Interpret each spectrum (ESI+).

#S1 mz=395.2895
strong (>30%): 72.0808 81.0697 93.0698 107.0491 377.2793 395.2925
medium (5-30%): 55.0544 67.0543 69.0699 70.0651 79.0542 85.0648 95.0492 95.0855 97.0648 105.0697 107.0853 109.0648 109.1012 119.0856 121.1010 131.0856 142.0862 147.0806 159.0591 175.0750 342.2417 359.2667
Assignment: Best ion formula, uncertain: C22H39N2O4+. This scan alone may not settle the call. RT = 270 s.
Assigned peaks: 55.0544 C4H7+ | 67.0543 C5H7+ | 69.0699 C5H9+ | 70.0651 C4H8N+ | 72.0808 C4H10N+ | 79.0542 C6H7+ | 81.0697 C6H9+ | 85.0648 C5H9O+ | 93.0698 C7H9+ | 95.0492 C6H7O+ | 95.0855 C7H11+ | 97.0648 C6H9O+ | 105.0697 C8H9+ | 107.0491 C7H7O+ | 107.0853 C8H11+ | 109.0648 C7H9O+ | 109.1012 C8H13+ | 119.0856 C9H11+ | 131.0856 C10H11+ | 142.0862 C7H12NO2+ | 147.0806 C10H11O+ | 175.0750 C11H11O2+ | 342.2417 C22H32NO2+ (loss of 2 H2O + NH3) | 377.2793 C22H37N2O3+ (loss of H2O) | 395.2925 C22H39N2O4+ precursor

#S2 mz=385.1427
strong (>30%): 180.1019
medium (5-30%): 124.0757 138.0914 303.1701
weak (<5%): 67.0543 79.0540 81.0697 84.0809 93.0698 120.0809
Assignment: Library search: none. Candidate ion formulas, none certain: C17H25N2O6S+ (score 0.54, explains 94%). The first would be C17H24N2O6S as [M+H]+. If C17H25N2O6S+: assigned ions: 303.1701 C17H23N2O3+, 180.1019 C10H14NO2+, 138.0914 C8H12NO+, 124.0757 C7H10NO+, 93.0698 C7H9+, 81.0697 C6H9+. RT = 271 s

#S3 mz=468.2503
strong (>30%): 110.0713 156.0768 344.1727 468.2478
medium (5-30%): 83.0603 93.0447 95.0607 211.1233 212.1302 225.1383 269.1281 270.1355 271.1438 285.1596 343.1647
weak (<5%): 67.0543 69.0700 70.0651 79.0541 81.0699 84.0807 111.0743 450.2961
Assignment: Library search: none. Formula: undetermined. Fragments with one fitting formula: 156.0768 C6H10N3O2+, 110.0713 C5H8N3+, 95.0607 C5H7N2+, 93.0447 C5H5N2+, 83.0603 C4H7N2+. Commonly read as 110.0713 (histidine immonium), though other structures fit. RT = 271 s

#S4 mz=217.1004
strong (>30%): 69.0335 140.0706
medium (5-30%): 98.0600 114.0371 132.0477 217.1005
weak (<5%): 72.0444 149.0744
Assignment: Likely formula C9H16N2O2S ([M+H]+, ion C9H17N2O2S+). Class: Carboxylic acids and derivatives. RT = 273 s.
Assigned peaks: 69.0335 C4H5O+ (loss of C5H12N2OS) | 72.0444 C3H6NO+ (loss of C6H11NOS) | 98.0600 C5H8NO+ (loss of C4H9NOS) | 114.0371 C5H8NS+ (loss of C4H9NO2) | 132.0477 C5H10NOS+ (loss of C4H7NO) | 140.0706 C7H10NO2+ (loss of C2H7NS) | 149.0744 C5H13N2OS+ (loss of C4H4O) | 217.1005 C9H17N2O2S+ precursor

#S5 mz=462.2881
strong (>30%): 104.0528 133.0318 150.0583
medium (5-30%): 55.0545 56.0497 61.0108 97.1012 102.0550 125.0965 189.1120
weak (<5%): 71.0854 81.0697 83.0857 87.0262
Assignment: Best ion formula, uncertain: C23H44NO6S+. RT = 273 s.
Assigned peaks: 55.0545 C4H7+ | 56.0497 C3H6N+ | 61.0108 C2H5S+ | 83.0857 C6H11+ | 87.0262 C4H7S+ | 97.1012 C7H13+ | 102.0550 C4H8NO2+ | 104.0528 C4H10NS+ | 125.0965 C8H13O+ | 133.0318 C5H9O2S+ | 150.0583 C5H12NO2S+ | 189.1120 C9H17O4+

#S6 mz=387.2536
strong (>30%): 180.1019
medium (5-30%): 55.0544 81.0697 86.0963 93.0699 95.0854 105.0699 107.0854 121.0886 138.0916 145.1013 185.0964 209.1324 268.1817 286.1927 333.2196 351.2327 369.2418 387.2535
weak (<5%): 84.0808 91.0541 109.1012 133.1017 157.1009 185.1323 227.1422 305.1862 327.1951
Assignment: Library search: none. Formula: undetermined. Fragments with one fitting formula: 145.1013 C11H13+, 138.0916 C8H12NO+, 107.0854 C8H11+, 105.0699 C8H9+, 95.0854 C7H11+, 93.0699 C7H9+, 86.0963 C5H12N+, 81.0697 C6H9+, 55.0544 C4H7+. RT = 274 s

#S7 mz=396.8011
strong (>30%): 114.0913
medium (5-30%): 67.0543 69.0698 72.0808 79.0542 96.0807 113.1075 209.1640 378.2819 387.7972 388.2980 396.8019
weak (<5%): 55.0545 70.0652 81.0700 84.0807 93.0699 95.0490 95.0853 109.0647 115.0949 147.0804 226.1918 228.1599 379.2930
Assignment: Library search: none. Formula: undetermined. Fragments with one fitting formula: 114.0913 C6H12NO+, 113.1075 C6H13N2+, 96.0807 C6H10N+, 79.0542 C6H7+, 72.0808 C4H10N+, 69.0698 C5H9+, 67.0543 C5H7+. RT = 275 s

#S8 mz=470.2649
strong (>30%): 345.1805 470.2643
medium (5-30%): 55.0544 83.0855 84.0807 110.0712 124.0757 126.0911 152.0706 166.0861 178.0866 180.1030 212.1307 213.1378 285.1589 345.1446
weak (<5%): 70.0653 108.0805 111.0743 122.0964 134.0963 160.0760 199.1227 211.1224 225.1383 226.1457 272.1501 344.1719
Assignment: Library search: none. Candidate ion formulas, none certain: C26H36N3O5+ (score 0.51, explains 93%). If C26H36N3O5+: fragments: 345.1805 C19H25N2O4+, 345.1446 C18H21N2O5+, 285.1589 C17H21N2O2+, 272.1501 C13H22NO5+, 225.1383 C15H17N2+, 213.1378 C14H17N2+, 211.1224 C14H15N2+, 178.0866 C10H12NO2+, 166.0861 C9H12NO2+, 160.0760 C10H10NO+, 152.0706 C8H10NO2+, 134.0963 C9H12N+, 126.0911 C7H12NO+, 124.0757 C7H10NO+, 110.0712 C5H8N3+, 108.0805 C7H10N+, 84.0807 C5H10N+, 83.0855 C6H11+, 55.0544 C4H7+. RT = 275 s

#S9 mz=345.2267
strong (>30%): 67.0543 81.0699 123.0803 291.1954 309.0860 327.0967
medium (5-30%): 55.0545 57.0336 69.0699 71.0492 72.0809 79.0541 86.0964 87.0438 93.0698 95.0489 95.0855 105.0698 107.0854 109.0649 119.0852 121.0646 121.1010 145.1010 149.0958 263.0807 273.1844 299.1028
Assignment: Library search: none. Formula: undetermined. Neutral losses: 3 H2O to 291.1954. Fragments with one fitting formula: 145.1010 C11H13+, 123.0803 C8H11O+, 121.0646 C8H9O+, 119.0852 C9H11+, 109.0649 C7H9O+, 107.0854 C8H11+, 105.0698 C8H9+, 95.0855 C7H11+, 95.0489 C6H7O+, 93.0698 C7H9+, 87.0438 C4H7O2+, 86.0964 C5H12N+, 81.0699 C6H9+, 79.0541 C6H7+, 72.0809 C4H10N+, 71.0492 C4H7O+, 69.0699 C5H9+, 67.0543 C5H7+, 57.0336 C3H5O+, 55.0545 C4H7+. RT = 277 s

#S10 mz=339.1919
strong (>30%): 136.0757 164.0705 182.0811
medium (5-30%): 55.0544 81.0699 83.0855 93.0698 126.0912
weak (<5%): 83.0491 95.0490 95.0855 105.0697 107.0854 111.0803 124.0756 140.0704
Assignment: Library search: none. Candidate ion formulas, none certain: C17H27N2O5+ (score 0.39, explains 97%). Fragments with one fitting formula: 136.0757 C8H10NO+, 126.0912 C7H12NO+, 93.0698 C7H9+, 83.0855 C6H11+, 81.0699 C6H9+, 55.0544 C4H7+. Commonly read as 136.0757 (tyrosine immonium), though other structures fit. RT = 278 s

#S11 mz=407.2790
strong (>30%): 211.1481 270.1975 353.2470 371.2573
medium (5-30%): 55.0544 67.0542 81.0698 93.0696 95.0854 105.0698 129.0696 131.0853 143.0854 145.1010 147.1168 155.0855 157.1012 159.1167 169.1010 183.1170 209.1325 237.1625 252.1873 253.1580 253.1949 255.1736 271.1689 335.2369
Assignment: Likely formula C24H38O5 ([M+H]+, ion C24H39O5+). Class: Steroids and steroid derivatives. RT = 285 s.
Candidates for C24H38O5 [M+H]+, with the chance of each: CC(CCC(=O)O)C1CCC2C3C(=O)C(O)C4CC(O)CCC4(C)C3CCC12C, p=0.05 | 3alpha,12beta-Dihydroxy-11-oxo-5beta-cholan-24-oic Acid, CC(CCC(=O)O)C1CCC2C3CCC4CC(O)CCC4(C)C3C(=O)C(O)C12C, p=0.04 | CC(CCC(=O)O)C1CCC2C3C(=O)CC4CC(O)CCC4(C)C3C(O)CC12C, p=0.03 | CC12CCC(O)CC1C(=O)CC1C2CCC2(C)C(C(CO)CCC(=O)O)CCC12 (in silico), p=0.03 | other, p=0.85
Assigned peaks: 55.0544 C4H7+ | 67.0542 C5H7+ | 81.0698 C6H9+ | 93.0696 C7H9+ | 95.0854 C7H11+ | 105.0698 C8H9+ | 129.0696 C10H9+ | 131.0853 C10H11+ | 143.0854 C11H11+ | 145.1010 C11H13+ | 147.1168 C11H15+ | 155.0855 C12H11+ | 157.1012 C12H13+ | 159.1167 C12H15+ | 169.1010 C13H13+ | 183.1170 C14H15+ | 209.1325 C16H17+ (loss of C8H22O5) | 211.1481 C16H19+ (loss of C8H20O5) | 270.1975 C19H26O+• | 335.2369 C24H31O+ (loss of H8O4) | 353.2470 C24H33O2+ (loss of 3 H2O) | 371.2573 C24H35O3+ (loss of 2 H2O)

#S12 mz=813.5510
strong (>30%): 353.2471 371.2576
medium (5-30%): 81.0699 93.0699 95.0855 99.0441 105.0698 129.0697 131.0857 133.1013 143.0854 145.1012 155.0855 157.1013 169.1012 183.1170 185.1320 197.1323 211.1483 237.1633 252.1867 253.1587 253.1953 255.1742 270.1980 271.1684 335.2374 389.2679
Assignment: Best ion formula, uncertain: C48H77O10+. RT = 285 s.
Assigned peaks: 81.0699 C6H9+ | 93.0699 C7H9+ | 95.0855 C7H11+ | 99.0441 C5H7O2+ | 105.0698 C8H9+ | 129.0697 C10H9+ | 131.0857 C10H11+ | 133.1013 C10H13+ | 143.0854 C11H11+ | 145.1012 C11H13+ | 155.0855 C12H11+ | 157.1013 C12H13+ | 169.1012 C13H13+ | 183.1170 C14H15+ | 185.1320 C14H17+ | 197.1323 C15H17+ | 211.1483 C16H19+ | 237.1633 C18H21+ | 252.1867 C19H24+• | 253.1587 C18H21O+ | 253.1953 C19H25+ | 255.1742 C18H23O+ | 270.1980 C19H26O+• | 271.1684 C18H23O2+ | 335.2374 C24H31O+ | 353.2471 C24H33O2+ | 371.2576 C24H35O3+ | 389.2679 C24H37O4+

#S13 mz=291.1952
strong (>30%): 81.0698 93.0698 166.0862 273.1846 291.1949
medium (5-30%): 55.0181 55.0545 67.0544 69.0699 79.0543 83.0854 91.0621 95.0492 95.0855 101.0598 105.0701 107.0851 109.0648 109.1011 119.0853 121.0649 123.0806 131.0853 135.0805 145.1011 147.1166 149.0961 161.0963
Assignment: The ion is C18H27O3+. May be an in-source fragment. RT = 287 s.
Assigned peaks: 55.0181 C3H3O+ | 55.0545 C4H7+ | 67.0544 C5H7+ | 69.0699 C5H9+ | 79.0543 C6H7+ | 81.0698 C6H9+ | 83.0854 C6H11+ | 93.0698 C7H9+ (loss of C11H18O3) | 95.0492 C6H7O+ (loss of C12H20O2) | 95.0855 C7H11+ (loss of C11H16O3) | 101.0598 C5H9O2+ (loss of C13H18O) | 105.0701 C8H9+ (loss of C10H18O3) | 107.0851 C8H11+ (loss of C10H16O3) | 109.0648 C7H9O+ (loss of C11H18O2) | 109.1011 C8H13+ (loss of C10H14O3) | 119.0853 C9H11+ (loss of C9H16O3) | 121.0649 C8H9O+ (loss of C10H18O2) | 123.0806 C8H11O+ (loss of C10H16O2) | 131.0853 C10H11+ (loss of C8H16O3) | 135.0805 C9H11O+ (loss of C9H16O2) | 145.1011 C11H13+ (loss of C7H14O3) | 147.1166 C11H15+ (loss of C7H12O3) | 149.0961 C10H13O+ (loss of C8H14O2) | 161.0963 C11H13O+ (loss of C7H14O2) | 273.1846 C18H25O2+ (loss of H2O) | 291.1949 C18H27O3+ precursor

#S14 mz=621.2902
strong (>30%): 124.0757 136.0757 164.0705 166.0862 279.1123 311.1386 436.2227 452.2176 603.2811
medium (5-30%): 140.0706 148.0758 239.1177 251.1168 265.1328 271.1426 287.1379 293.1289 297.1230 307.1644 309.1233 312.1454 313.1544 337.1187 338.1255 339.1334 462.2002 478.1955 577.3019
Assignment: Likely formula C33H40N4O8 ([M+H]+, ion C33H41N4O8+). RT = 288 s.
Assigned peaks: 124.0757 C7H10NO+ | 136.0757 C8H10NO+ | 140.0706 C7H10NO2+ | 148.0758 C9H10NO+ | 164.0705 C9H10NO2+ | 166.0862 C9H12NO2+ | 239.1177 C15H15N2O+ | 251.1168 C16H15N2O+ | 265.1328 C17H17N2O+ | 279.1123 C17H15N2O2+ | 287.1379 C16H19N2O3+ | 293.1289 C18H17N2O2+ | 297.1230 C17H17N2O3+ | 307.1644 C16H23N2O4+ | 309.1233 C18H17N2O3+ | 311.1386 C18H19N2O3+ | 312.1454 C18H20N2O3+• | 313.1544 C18H21N2O3+ | 337.1187 C19H17N2O4+ | 338.1255 C19H18N2O4+• | 339.1334 C19H19N2O4+ | 436.2227 C25H30N3O4+ (loss of C8H11NO4) | 452.2176 C25H30N3O5+ (loss of C8H11NO3) | 478.1955 C26H28N3O6+ (loss of C7H13NO2) | 577.3019 C32H41N4O6+ (loss of CO2) | 603.2811 C33H39N4O7+ (loss of H2O)

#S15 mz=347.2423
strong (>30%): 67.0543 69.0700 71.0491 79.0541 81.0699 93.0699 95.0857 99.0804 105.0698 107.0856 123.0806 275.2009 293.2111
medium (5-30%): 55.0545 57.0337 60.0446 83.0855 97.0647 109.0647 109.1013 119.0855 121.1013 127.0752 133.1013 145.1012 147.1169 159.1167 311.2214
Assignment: Likely formula C18H34O6 ([M+H]+, ion C18H35O6+). Class: Fatty Acyls. RT = 288 s.
Candidates for C18H34O6 [M+H]+, with the chance of each: Phloionic acid, O=C(O)CCCCCCCC(O)C(O)CCCCCCCC(=O)O, p=0.30 | 13-(2,3-dihydroxycyclopentyl)-6,7-dihydroxytridecanoic acid, O=C(O)CCCCC(O)C(O)CCCCCCC1CCC(O)C1O, p=0.04 | other, p=0.66
Assigned peaks: 55.0545 C4H7+ | 57.0337 C3H5O+ | 67.0543 C5H7+ | 69.0700 C5H9+ | 71.0491 C4H7O+ | 79.0541 C6H7+ | 81.0699 C6H9+ | 83.0855 C6H11+ | 93.0699 C7H9+ | 95.0857 C7H11+ | 97.0647 C6H9O+ | 99.0804 C6H11O+ | 105.0698 C8H9+ | 107.0856 C8H11+ | 109.0647 C7H9O+ | 109.1013 C8H13+ | 119.0855 C9H11+ | 123.0806 C8H11O+ | 127.0752 C7H11O2+ | 133.1013 C10H13+ | 145.1012 C11H13+ | 147.1169 C11H15+ | 159.1167 C12H15+ (loss of C6H20O6) | 275.2009 C18H27O2+ (loss of H8O4) | 293.2111 C18H29O3+ (loss of 3 H2O) | 311.2214 C18H31O4+ (loss of 2 H2O)

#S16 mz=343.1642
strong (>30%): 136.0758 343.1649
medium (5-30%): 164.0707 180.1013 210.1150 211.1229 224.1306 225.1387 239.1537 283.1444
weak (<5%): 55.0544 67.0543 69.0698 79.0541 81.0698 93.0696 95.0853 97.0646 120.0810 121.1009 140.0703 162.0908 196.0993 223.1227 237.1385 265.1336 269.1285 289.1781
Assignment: Best ion formula, uncertain: C19H23N2O4+. May be an in-source fragment. RT = 288 s.
Assigned peaks: 55.0544 C4H7+ | 67.0543 C5H7+ | 69.0698 C5H9+ | 79.0541 C6H7+ | 81.0698 C6H9+ | 93.0696 C7H9+ | 95.0853 C7H11+ | 97.0646 C6H9O+ | 120.0810 C8H10N+ | 136.0758 C8H10NO+ | 140.0703 C7H10NO2+ | 162.0908 C10H12NO+ (loss of C9H11NO3) | 164.0707 C9H10NO2+ (loss of C10H13NO2) | 180.1013 C10H14NO2+ (loss of C9H9NO2) | 210.1150 C14H14N2+• | 211.1229 C14H15N2+ (loss of C5H8O4) | 223.1227 C15H15N2+ (loss of C4H8O4) | 224.1306 C15H16N2+• | 225.1387 C15H17N2+ (loss of C4H6O4) | 237.1385 C16H17N2+ (loss of C3H6O4) | 239.1537 C16H19N2+ (loss of C3H4O4) | 265.1336 C17H17N2O+ (loss of C2H6O3) | 269.1285 C16H17N2O2+ (loss of C3H6O2) | 283.1444 C17H19N2O2+ (loss of C2H4O2) | 343.1649 C19H23N2O4+ precursor

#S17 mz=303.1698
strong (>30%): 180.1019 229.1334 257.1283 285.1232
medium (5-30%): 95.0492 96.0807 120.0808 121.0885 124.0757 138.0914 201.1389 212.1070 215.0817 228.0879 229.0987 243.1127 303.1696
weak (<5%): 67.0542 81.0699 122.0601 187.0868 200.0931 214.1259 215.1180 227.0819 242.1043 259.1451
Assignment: Best ion formula, uncertain: C17H23N2O3+. May be an in-source fragment. RT = 289 s.
Assigned peaks: 95.0492 C6H7O+ | 96.0807 C6H10N+ | 120.0808 C8H10N+ (loss of C9H13NO3) | 124.0757 C7H10NO+ (loss of C10H13NO2) | 138.0914 C8H12NO+ (loss of C9H11NO2) | 180.1019 C10H14NO2+ (loss of C7H9NO) | 201.1389 C13H17N2+ (loss of C4H6O3) | 212.1070 C14H14NO+ (loss of C3H9NO2) | 215.0817 C12H11N2O2+ (loss of C5H12O) | 229.1334 C14H17N2O+ (loss of C3H6O2) | 243.1127 C14H15N2O2+ (loss of C3H8O) | 257.1283 C15H17N2O2+ (loss of C2H6O) | 303.1696 C17H23N2O3+ precursor

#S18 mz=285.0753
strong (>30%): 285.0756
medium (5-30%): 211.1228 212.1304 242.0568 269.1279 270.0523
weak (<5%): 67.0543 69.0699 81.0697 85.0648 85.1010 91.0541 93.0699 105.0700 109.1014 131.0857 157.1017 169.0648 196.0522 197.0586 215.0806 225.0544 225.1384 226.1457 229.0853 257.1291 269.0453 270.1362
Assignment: The ion is C16H13O5+. RT = 290 s

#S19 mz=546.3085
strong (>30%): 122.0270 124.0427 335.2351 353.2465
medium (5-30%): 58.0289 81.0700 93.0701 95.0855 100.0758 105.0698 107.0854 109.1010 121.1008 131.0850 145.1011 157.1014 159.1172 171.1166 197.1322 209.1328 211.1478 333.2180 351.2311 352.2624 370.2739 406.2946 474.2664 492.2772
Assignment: Best ion formula, uncertain: C27H48NO8S+. RT = 290 s.
Assigned peaks: 58.0289 C2H4NO+ | 81.0700 C6H9+ | 93.0701 C7H9+ | 95.0855 C7H11+ | 100.0758 C5H10NO+ | 105.0698 C8H9+ | 107.0854 C8H11+ | 109.1010 C8H13+ | 122.0270 C3H8NO2S+ | 124.0427 C3H10NO2S+ | 131.0850 C10H11+ | 145.1011 C11H13+ | 157.1014 C12H13+ | 159.1172 C12H15+ | 171.1166 C13H15+ | 197.1322 C15H17+ | 209.1328 C16H17+ | 211.1478 C16H19+ | 351.2311 C24H31O2+ (loss of C3H17NO6S) | 352.2624 C24H34NO+ (loss of C3H14O7S) | 353.2465 C24H33O2+ (loss of C3H15NO6S) | 370.2739 C24H36NO2+ (loss of C3H12O6S) | 406.2946 C24H40NO4+ (loss of C3H8O4S) | 474.2664 C27H40NO4S+ (loss of H8O4) | 492.2772 C27H42NO5S+ (loss of 3 H2O)

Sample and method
Species: Mus musculus
Instrument: Q Exactive
Extract: 70% methanol
Genotype: Baat knockout
Material: feces
Study: BAAT knockout mouse metabolome
